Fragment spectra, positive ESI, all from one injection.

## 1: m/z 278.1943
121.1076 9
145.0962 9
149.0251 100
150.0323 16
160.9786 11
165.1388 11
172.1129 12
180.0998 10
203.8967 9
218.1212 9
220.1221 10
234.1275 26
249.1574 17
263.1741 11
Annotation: Low-mass fragments fit 165.1388 C10H17N2+. Elutes at 798 s.

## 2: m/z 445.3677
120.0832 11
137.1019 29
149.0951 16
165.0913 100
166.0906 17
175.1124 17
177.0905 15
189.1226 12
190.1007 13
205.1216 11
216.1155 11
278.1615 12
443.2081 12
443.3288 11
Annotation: Best ion formula, uncertain: C29H49O3+. Elutes at 793 s.

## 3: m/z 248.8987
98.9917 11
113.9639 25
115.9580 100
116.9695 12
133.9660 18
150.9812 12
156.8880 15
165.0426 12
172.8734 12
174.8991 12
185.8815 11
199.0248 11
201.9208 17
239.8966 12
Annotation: Likely inorganic or metal-containing ion. This scan alone may not settle the call. Elutes at 998 s.

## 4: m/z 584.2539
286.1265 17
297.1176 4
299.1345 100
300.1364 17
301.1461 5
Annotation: Candidate ion formulas, none certain: C24H42NO15+ 0.33. Elutes at 789 s.

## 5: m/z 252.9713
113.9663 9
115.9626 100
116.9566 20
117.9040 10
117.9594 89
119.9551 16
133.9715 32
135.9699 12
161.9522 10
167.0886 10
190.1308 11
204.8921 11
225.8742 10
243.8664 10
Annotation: Likely inorganic or metal-containing ion. Elutes at 979 s.

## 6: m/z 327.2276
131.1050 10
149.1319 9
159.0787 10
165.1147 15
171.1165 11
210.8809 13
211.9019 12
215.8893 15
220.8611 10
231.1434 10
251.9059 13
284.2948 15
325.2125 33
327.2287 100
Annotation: Low-mass fragments fit 149.1319 C11H17+. Elutes at 815 s.

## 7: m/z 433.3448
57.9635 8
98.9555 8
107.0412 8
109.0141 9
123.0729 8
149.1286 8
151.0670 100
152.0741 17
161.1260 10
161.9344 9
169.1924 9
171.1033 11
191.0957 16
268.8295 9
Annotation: No annotation. Elutes at 774 s.

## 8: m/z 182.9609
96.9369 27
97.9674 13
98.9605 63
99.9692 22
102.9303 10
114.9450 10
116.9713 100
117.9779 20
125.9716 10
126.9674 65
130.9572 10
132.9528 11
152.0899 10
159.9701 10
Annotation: Likely inorganic or metal-containing ion. This scan alone may not settle the call. Elutes at 977 s.

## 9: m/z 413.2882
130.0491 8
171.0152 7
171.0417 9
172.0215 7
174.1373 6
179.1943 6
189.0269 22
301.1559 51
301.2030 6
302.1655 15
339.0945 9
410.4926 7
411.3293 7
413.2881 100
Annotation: Low-mass fragments fit 130.0491 C5H8NO3+. Elutes at 805 s.

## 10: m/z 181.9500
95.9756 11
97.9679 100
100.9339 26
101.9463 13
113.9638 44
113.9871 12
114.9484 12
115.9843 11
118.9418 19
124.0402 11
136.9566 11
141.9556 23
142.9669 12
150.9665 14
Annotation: Likely inorganic or metal-containing ion. This scan alone may not settle the call. Elutes at 1015 s.

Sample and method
Organism or sample type: Homo sapiens
Instrument: maXis
Preparation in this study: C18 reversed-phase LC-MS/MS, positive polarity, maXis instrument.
Method: C18 LC-MS/MS, positive mode, maXis
Material: stool
Clinical group: inflammatory bowel disease
Data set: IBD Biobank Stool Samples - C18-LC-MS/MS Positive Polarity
Keywords: Human, IBD, Stool
